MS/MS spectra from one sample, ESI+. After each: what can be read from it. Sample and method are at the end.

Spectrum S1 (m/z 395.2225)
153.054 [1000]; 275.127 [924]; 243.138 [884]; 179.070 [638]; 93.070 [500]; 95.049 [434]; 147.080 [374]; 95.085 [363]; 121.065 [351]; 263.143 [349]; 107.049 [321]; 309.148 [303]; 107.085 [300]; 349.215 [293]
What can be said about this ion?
Small ions: 153.054 C8H9O3+, 121.065 C8H9O+, 107.085 C8H11+, 107.049 C7H7O+, 95.085 C7H11+, 95.049 C6H7O+, 93.070 C7H9+. tR 4.7 min.

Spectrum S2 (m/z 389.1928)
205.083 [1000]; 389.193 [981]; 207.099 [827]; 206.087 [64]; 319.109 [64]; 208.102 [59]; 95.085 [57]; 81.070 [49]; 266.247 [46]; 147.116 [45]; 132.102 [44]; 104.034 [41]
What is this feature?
Likely formula C20H30O6 ([M+Na]+, ion C20H30NaO6+). tR 4.7 min.
Peak assignments: m/z 81.070 C6H9+; m/z 95.085 C7H11+; m/z 147.116 C11H15+; m/z 205.083 C10H14NaO3+; m/z 207.099 C10H16NaO3+; m/z 389.193 precursor

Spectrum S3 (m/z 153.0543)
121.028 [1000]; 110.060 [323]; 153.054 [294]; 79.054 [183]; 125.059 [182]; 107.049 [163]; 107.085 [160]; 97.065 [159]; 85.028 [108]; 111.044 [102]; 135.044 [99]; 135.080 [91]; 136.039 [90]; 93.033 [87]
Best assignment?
Likely formula C8H8O3 ([M+H]+, ion C8H9O3+). tR 4.8 min.
Peak assignments: m/z 79.054 C6H7+ loss of C2H2O3; m/z 85.028 C4H5O2+ loss of C4H4O; m/z 93.033 C6H5O+ loss of C2H4O2; m/z 97.065 C6H9O+ loss of C2O2; m/z 107.049 C7H7O+ loss of CH2O2; m/z 111.044 C6H7O2+ loss of C2H2O; m/z 121.028 C7H5O2+ loss of CH4O; m/z 125.059 C7H9O2+ loss of CO; m/z 135.044 C8H7O2+ loss of H2O; m/z 153.054 precursor

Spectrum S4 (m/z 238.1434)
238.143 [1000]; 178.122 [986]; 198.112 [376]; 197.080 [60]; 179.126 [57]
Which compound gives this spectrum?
Ion formula probably C13H20NO3+. tR 4.9 min.
Peak assignments: m/z 178.122 C11H16NO+ loss of C2H4O2; m/z 198.112 C10H16NO3+ loss of C3H4; m/z 238.143 precursor

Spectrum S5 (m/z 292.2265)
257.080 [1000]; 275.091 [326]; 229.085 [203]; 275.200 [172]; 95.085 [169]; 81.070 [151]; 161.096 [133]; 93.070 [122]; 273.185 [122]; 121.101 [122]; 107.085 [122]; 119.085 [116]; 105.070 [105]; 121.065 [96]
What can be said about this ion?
Likely formula C18H26O2 ([M+NH4]+, ion C18H30NO2+). tR 4.9 min.

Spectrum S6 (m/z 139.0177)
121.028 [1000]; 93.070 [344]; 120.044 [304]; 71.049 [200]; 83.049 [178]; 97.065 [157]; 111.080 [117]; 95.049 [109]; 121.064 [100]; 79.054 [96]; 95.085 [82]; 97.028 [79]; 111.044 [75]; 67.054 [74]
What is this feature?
Reads as calcium adduct ion (CaC4H7N2O+). A better scan would help confirm this. tR 5.0 min.

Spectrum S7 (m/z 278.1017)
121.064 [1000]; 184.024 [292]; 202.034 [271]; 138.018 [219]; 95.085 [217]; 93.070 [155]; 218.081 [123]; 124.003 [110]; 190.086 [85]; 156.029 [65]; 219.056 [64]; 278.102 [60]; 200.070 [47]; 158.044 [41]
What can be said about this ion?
[M+H]+ of C14H15NO5, probably MCA17-1, CC=CC=CC=CC(O)=C1C(=O)NC(CC(=O)O)C1=O. tR 5.0 min.
Peak assignments: m/z 93.070 C7H9+ (*C=CC=CC=CC); m/z 95.085 C7H11+ (*C=CC=CC=CC); m/z 121.064 C8H9O+; m/z 138.018 C6H4NO3+; m/z 156.029 C6H6NO4+; m/z 158.044 C6H8NO4+; m/z 184.024 C7H6NO5+ (*C(O)=C1C(=O)NC(CC(=O)O)C1=O); m/z 190.086 C11H12NO2+ loss of C3H4O3; m/z 200.070 C12H10NO2+ loss of C2H6O3; m/z 218.081 C12H12NO3+ (*C1NC(=O)C(=C(O)C=CC=CC=CC)C1=O); m/z 278.102 precursor
Ranked candidates for C14H15NO5 [M+H]+: MCA17-1, CC=CC=CC=CC(O)=C1C(=O)NC(CC(=O)O)C1=O (73%); not listed (27%)

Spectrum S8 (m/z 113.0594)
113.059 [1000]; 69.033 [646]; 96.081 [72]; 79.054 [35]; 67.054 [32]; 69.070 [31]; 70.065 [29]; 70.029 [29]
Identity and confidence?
[M+H-H2O]+ of C6H10O3; best candidate, uncertain: (Hydroxyethyl)methacrylate, C=C(C)C(=O)OCCO. tR 5.1 min.
Peak assignments: m/z 67.054 C5H7+ loss of CH2O2; m/z 69.033 C4H5O+ loss of C2H4O; m/z 69.070 C5H9+ loss of CO2; m/z 113.059 precursor
Ranked candidates for C6H10O3 [M+H-H2O]+: (Hydroxyethyl)methacrylate, C=C(C)C(=O)OCCO (67%); not listed (33%)

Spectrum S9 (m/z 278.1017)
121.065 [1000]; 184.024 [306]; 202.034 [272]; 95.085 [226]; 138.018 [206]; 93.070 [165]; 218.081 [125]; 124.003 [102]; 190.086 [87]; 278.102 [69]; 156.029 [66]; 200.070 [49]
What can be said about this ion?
[M+H]+ of C14H15NO5, probably MCA17-1, CC=CC=CC=CC(O)=C1C(=O)NC(CC(=O)O)C1=O. tR 5.2 min.
Peak assignments: m/z 93.070 C7H9+ (*C=CC=CC=CC); m/z 95.085 C7H11+ (*C=CC=CC=CC); m/z 121.065 C8H9O+; m/z 138.018 C6H4NO3+; m/z 156.029 C6H6NO4+; m/z 184.024 C7H6NO5+ (*C(O)=C1C(=O)NC(CC(=O)O)C1=O); m/z 190.086 C11H12NO2+ loss of C3H4O3; m/z 200.070 C12H10NO2+ loss of C2H6O3; m/z 218.081 C12H12NO3+ (*C1NC(=O)C(=C(O)C=CC=CC=CC)C1=O); m/z 278.102 precursor
Ranked candidates for C14H15NO5 [M+H]+: MCA17-1, CC=CC=CC=CC(O)=C1C(=O)NC(CC(=O)O)C1=O (74%); not listed (26%)

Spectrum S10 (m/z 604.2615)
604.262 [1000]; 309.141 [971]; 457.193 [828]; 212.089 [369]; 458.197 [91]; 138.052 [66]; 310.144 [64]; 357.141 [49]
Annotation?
Likely formula C31H39N3O8 ([M+Na]+, ion C31H39N3NaO8+). tR 5.2 min.
Peak assignments: m/z 138.052 C5H9NNaO2+; m/z 212.089 C8H15NNaO4+; m/z 309.141 C13H22N2NaO5+; m/z 357.141 C17H22N2NaO5+; m/z 457.193 C22H30N2NaO7+; m/z 604.262 precursor

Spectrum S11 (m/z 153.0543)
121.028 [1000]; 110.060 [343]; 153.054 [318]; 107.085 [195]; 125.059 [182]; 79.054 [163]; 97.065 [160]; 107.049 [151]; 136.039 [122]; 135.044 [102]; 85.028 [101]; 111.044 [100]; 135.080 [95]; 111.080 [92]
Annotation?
Likely formula C8H8O3 ([M+H]+, ion C8H9O3+). tR 5.2 min.
Peak assignments: m/z 79.054 C6H7+ loss of C2H2O3; m/z 85.028 C4H5O2+ loss of C4H4O; m/z 97.065 C6H9O+ loss of C2O2; m/z 107.049 C7H7O+ loss of CH2O2; m/z 111.044 C6H7O2+ loss of C2H2O; m/z 121.028 C7H5O2+ loss of CH4O; m/z 125.059 C7H9O2+ loss of CO; m/z 135.044 C8H7O2+ loss of H2O; m/z 153.054 precursor

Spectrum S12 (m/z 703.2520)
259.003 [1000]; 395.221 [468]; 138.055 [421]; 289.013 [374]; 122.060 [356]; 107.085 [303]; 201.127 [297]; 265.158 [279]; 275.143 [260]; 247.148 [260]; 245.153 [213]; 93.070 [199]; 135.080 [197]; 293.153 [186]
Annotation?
Small ions: 138.055 C7H8NO2+, 135.080 C9H11O+, 122.060 C7H8NO+, 107.085 C8H11+, 93.070 C7H9+. tR 5.3 min.

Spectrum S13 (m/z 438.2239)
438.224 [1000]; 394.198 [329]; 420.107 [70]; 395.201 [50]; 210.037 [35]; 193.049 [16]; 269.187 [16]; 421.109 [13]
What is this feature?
Likely formula C24H33NO5 ([M+Na]+, ion C24H33NNaO5+). tR 5.3 min.
Peak assignments: m/z 193.049 C10H9O4+; m/z 210.037 C7H9NNaO5+; m/z 269.187 C17H26NaO+; m/z 394.198 C22H29NNaO4+ loss of C2H4O; m/z 438.224 precursor

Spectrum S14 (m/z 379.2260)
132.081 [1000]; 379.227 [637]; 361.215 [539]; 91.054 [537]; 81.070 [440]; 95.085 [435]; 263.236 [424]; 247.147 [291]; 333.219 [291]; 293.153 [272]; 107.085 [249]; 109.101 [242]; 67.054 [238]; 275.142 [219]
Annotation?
Ion formula probably C25H31O3+. tR 5.3 min.
Peak assignments: m/z 67.054 C5H7+; m/z 81.070 C6H9+; m/z 91.054 C7H7+; m/z 95.085 C7H11+; m/z 107.085 C8H11+; m/z 109.101 C8H13+; m/z 247.147 C19H19+; m/z 275.142 C20H19O+; m/z 293.153 C20H21O2+ loss of C5H10O; m/z 333.219 C24H29O+ loss of CH2O2; m/z 361.215 C25H29O2+ loss of H2O; m/z 379.227 precursor

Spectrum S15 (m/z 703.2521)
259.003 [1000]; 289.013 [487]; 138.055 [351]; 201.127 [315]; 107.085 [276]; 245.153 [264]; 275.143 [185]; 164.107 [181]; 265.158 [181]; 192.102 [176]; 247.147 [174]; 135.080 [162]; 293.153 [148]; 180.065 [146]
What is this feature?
Small ions: 164.107 C10H14NO+, 138.055 C7H8NO2+, 135.080 C9H11O+, 107.085 C8H11+. tR 5.5 min.

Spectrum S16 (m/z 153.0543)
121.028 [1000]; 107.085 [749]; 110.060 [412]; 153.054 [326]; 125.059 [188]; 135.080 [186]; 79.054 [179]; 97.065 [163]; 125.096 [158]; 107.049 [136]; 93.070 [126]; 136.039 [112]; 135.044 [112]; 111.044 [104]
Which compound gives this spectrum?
Likely formula C8H8O3 ([M+H]+, ion C8H9O3+). tR 5.5 min.
Peak assignments: m/z 79.054 C6H7+ loss of C2H2O3; m/z 97.065 C6H9O+ loss of C2O2; m/z 107.049 C7H7O+ loss of CH2O2; m/z 111.044 C6H7O2+ loss of C2H2O; m/z 121.028 C7H5O2+ loss of CH4O; m/z 125.059 C7H9O2+ loss of CO; m/z 135.044 C8H7O2+ loss of H2O; m/z 153.054 precursor

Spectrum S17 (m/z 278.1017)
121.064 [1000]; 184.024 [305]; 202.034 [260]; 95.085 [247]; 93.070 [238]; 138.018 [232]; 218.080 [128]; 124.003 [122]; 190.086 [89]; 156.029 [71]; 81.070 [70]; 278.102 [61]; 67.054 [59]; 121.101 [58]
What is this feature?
[M+H]+ of C14H15NO5, probably MCA17-1, CC=CC=CC=CC(O)=C1C(=O)NC(CC(=O)O)C1=O. tR 5.5 min.
Peak assignments: m/z 67.054 C5H7+ (*C=CC=CC); m/z 81.070 C6H9+; m/z 93.070 C7H9+ (*C=CC=CC=CC); m/z 95.085 C7H11+ (*C=CC=CC=CC); m/z 121.064 C8H9O+; m/z 138.018 C6H4NO3+; m/z 156.029 C6H6NO4+; m/z 184.024 C7H6NO5+ (*C(O)=C1C(=O)NC(CC(=O)O)C1=O); m/z 190.086 C11H12NO2+ loss of C3H4O3; m/z 218.080 C12H12NO3+ (*C1NC(=O)C(=C(O)C=CC=CC=CC)C1=O); m/z 278.102 precursor
Ranked candidates for C14H15NO5 [M+H]+: MCA17-1, CC=CC=CC=CC(O)=C1C(=O)NC(CC(=O)O)C1=O (73%); not listed (27%)

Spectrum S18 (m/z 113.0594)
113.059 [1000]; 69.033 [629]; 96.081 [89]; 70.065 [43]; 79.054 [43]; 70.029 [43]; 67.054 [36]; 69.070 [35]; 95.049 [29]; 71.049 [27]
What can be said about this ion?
[M+H-H2O]+ of C6H10O3; best candidate, uncertain: (Hydroxyethyl)methacrylate, C=C(C)C(=O)OCCO. tR 5.5 min.
Peak assignments: m/z 67.054 C5H7+ loss of CH2O2; m/z 69.033 C4H5O+ loss of C2H4O; m/z 69.070 C5H9+ loss of CO2; m/z 71.049 C4H7O+ loss of C2H2O; m/z 95.049 C6H7O+ loss of H2O; m/z 113.059 precursor
Ranked candidates for C6H10O3 [M+H-H2O]+: (Hydroxyethyl)methacrylate, C=C(C)C(=O)OCCO (67%); not listed (33%)

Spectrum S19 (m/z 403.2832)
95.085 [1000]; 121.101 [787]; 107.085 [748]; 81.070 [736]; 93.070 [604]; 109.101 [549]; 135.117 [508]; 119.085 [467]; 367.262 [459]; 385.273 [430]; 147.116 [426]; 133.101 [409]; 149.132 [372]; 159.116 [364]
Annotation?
[M+H]+ of C25H38O4; best candidate, uncertain: terpestacin, CC1=CCC2(C)C(=O)C(O)=C(C(C)CO)C2CC=C(C)C(O)CCC(C)=CCC1. tR 5.5 min.
Peak assignments: m/z 81.070 C6H9+; m/z 93.070 C7H9+; m/z 95.085 C7H11+; m/z 107.085 C8H11+; m/z 109.101 C8H13+; m/z 119.085 C9H11+; m/z 133.101 C10H13+; m/z 135.117 C10H15+; m/z 147.116 C11H15+; m/z 149.132 C11H17+; m/z 159.116 C12H15+; m/z 367.262 C25H35O2+ loss of 2 H2O; m/z 385.273 C25H37O3+ loss of H2O
Ranked candidates for C25H38O4 [M+H]+: terpestacin, CC1=CCC2(C)C(=O)C(O)=C(C(C)CO)C2CC=C(C)C(O)CCC(C)=CCC1 (51%); not listed (49%)

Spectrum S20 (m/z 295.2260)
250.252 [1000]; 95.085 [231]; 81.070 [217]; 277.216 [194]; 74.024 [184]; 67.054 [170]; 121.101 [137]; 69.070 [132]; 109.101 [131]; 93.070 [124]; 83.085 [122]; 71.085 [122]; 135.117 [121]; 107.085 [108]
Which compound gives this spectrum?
Ion formula C18H31O3+; adduct and structure open. tR 5.6 min.
Peak assignments: m/z 67.054 C5H7+; m/z 69.070 C5H9+; m/z 71.085 C5H11+; m/z 81.070 C6H9+; m/z 83.085 C6H11+; m/z 93.070 C7H9+; m/z 95.085 C7H11+; m/z 107.085 C8H11+; m/z 109.101 C8H13+; m/z 135.117 C10H15+; m/z 277.216 C18H29O2+ loss of H2O

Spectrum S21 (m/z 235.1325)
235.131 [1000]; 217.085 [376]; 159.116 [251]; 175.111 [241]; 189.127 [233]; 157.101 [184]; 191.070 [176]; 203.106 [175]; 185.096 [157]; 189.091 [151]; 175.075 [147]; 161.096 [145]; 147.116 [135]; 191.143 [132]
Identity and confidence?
Ion formula C14H19O3+; adduct and structure open. tR 5.6 min.
Peak assignments: m/z 147.116 C11H15+ loss of C3H4O3; m/z 157.101 C12H13+ loss of C2H6O3; m/z 159.116 C12H15+ loss of C2H4O3; m/z 161.096 C11H13O+ loss of C3H6O2; m/z 175.075 C11H11O2+ loss of C3H8O; m/z 175.111 C12H15O+ loss of C2H4O2; m/z 185.096 C13H13O+ loss of CH6O2; m/z 189.091 C12H13O2+ loss of C2H6O; m/z 189.127 C13H17O+ loss of CH2O2; m/z 191.070 C11H11O3+ loss of C3H8; m/z 191.143 C13H19O+ loss of CO2; m/z 203.106 C13H15O2+ loss of CH4O; m/z 235.131 precursor

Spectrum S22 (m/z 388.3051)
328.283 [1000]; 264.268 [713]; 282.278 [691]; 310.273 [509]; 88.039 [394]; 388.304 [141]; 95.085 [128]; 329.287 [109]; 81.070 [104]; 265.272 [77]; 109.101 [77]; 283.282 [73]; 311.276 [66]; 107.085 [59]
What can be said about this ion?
Likely formula C21H41NO5 ([M+H]+, ion C21H42NO5+). tR 5.7 min.
Peak assignments: m/z 81.070 C6H9+; m/z 88.039 C3H6NO2+; m/z 95.085 C7H11+; m/z 107.085 C8H11+; m/z 109.101 C8H13+; m/z 264.268 C18H34N+; m/z 282.278 C18H36NO+; m/z 310.273 C19H36NO2+ loss of C2H6O3; m/z 328.283 C19H38NO3+ loss of C2H4O2; m/z 388.304 precursor

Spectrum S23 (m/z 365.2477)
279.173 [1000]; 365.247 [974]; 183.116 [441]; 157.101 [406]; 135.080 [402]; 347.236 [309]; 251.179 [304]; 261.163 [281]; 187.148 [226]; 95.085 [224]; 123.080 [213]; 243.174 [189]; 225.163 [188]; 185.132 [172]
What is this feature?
Ranked ion formulas (unconfirmed): C25H33O2+, score 0.85. If C25H33O2+: fragment formulas: 347.236 C25H31O+, 279.173 C20H23O+, 261.163 C20H21+, 251.179 C19H23+, 243.174 C17H23O+, 225.163 C17H21+, 187.148 C14H19+, 185.132 C14H17+, 183.116 C14H15+, 157.101 C12H13+, 135.080 C9H11O+, 123.080 C8H11O+, 95.085 C7H11+. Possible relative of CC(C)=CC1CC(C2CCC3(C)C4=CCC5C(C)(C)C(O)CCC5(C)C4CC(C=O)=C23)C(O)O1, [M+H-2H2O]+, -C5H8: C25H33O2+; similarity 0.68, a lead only. tR 5.7 min.

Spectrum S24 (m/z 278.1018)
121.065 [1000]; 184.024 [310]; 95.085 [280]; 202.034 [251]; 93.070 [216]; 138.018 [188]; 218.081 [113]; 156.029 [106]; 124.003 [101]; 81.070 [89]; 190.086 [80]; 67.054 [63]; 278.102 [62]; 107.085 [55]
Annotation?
[M+H]+ of C14H15NO5, probably MCA17-1, CC=CC=CC=CC(O)=C1C(=O)NC(CC(=O)O)C1=O. tR 5.9 min.
Peak assignments: m/z 67.054 C5H7+ (*C=CC=CC); m/z 81.070 C6H9+; m/z 93.070 C7H9+ (*C=CC=CC=CC); m/z 95.085 C7H11+ (*C=CC=CC=CC); m/z 107.085 C8H11+; m/z 121.065 C8H9O+; m/z 138.018 C6H4NO3+; m/z 156.029 C6H6NO4+; m/z 184.024 C7H6NO5+ (*C(O)=C1C(=O)NC(CC(=O)O)C1=O); m/z 190.086 C11H12NO2+ loss of C3H4O3; m/z 218.081 C12H12NO3+ (*C1NC(=O)C(=C(O)C=CC=CC=CC)C1=O); m/z 278.102 precursor
Ranked candidates for C14H15NO5 [M+H]+: MCA17-1, CC=CC=CC=CC(O)=C1C(=O)NC(CC(=O)O)C1=O (74%); not listed (26%)

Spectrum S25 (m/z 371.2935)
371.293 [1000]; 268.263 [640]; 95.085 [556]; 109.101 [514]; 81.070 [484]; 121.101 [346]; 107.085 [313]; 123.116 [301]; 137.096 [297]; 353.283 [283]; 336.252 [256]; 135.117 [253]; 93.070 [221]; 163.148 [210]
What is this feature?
Ion formula C25H39O2+; adduct and structure open. tR 5.9 min.
Peak assignments: m/z 81.070 C6H9+; m/z 93.070 C7H9+; m/z 95.085 C7H11+; m/z 107.085 C8H11+; m/z 109.101 C8H13+; m/z 123.116 C9H15+; m/z 135.117 C10H15+; m/z 137.096 C9H13O+; m/z 163.148 C12H19+; m/z 353.283 C25H37O+ loss of H2O; m/z 371.293 precursor

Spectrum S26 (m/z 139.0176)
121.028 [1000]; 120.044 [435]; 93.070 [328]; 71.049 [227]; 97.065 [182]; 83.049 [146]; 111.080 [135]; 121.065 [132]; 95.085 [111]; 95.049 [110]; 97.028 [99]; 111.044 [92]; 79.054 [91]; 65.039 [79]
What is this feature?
Small ions: 65.039 C5H5+. tR 6.0 min.

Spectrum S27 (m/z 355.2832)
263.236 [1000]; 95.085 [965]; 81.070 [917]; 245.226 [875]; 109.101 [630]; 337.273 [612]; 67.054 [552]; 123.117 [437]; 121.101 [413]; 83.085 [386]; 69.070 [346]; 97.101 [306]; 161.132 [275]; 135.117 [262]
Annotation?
Likely formula C21H38O4 ([M+H]+, ion C21H39O4+). tR 6.1 min.
Peak assignments: m/z 67.054 C5H7+; m/z 69.070 C5H9+; m/z 81.070 C6H9+; m/z 83.085 C6H11+; m/z 95.085 C7H11+; m/z 97.101 C7H13+; m/z 109.101 C8H13+; m/z 123.117 C9H15+; m/z 135.117 C10H15+; m/z 161.132 C12H17+; m/z 245.226 C18H29+; m/z 263.236 C18H31O+ loss of C3H8O3; m/z 337.273 C21H37O3+ loss of H2O

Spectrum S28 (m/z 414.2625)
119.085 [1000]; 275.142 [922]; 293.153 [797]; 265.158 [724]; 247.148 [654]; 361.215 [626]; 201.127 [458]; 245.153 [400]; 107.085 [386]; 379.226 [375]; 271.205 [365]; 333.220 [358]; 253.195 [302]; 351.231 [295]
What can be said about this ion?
Ion formula probably C25H36NO4+. Another ion of the same compound would help confirm this. tR 6.1 min.
Peak assignments: m/z 107.085 C8H11+; m/z 119.085 C9H11+; m/z 201.127 C14H17O+; m/z 245.153 C16H21O2+; m/z 253.195 C19H25+; m/z 265.158 C19H21O+; m/z 271.205 C19H27O+; m/z 333.220 C24H29O+ loss of CH7NO3; m/z 351.231 C24H31O2+ loss of CH5NO2; m/z 361.215 C25H29O2+ loss of 2 H2O + NH3; m/z 379.226 C25H31O3+ loss of H2O + NH3

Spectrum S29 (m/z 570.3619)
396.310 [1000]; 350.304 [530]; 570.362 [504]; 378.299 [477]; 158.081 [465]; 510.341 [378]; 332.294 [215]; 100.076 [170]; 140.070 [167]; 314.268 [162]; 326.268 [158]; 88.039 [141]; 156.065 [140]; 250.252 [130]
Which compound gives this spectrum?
Ion formula probably C30H52NO9+. tR 6.3 min.
Peak assignments: m/z 88.039 C3H6NO2+; m/z 100.076 C5H10NO+; m/z 140.070 C7H10NO2+; m/z 156.065 C7H10NO3+; m/z 158.081 C7H12NO3+; m/z 250.252 C17H32N+; m/z 314.268 C18H36NO3+; m/z 326.268 C19H36NO3+; m/z 332.294 C22H38NO+; m/z 350.304 C22H40NO2+; m/z 378.299 C23H40NO3+; m/z 396.310 C23H42NO4+; m/z 510.341 C28H48NO7+ loss of C2H4O2; m/z 570.362 precursor

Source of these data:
Organism: Alternaria
Instrument: Q Exactive
This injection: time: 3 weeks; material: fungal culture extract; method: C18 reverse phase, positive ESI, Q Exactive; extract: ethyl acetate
Title: Chemical and Genetic Fungal Diversity
MassIVE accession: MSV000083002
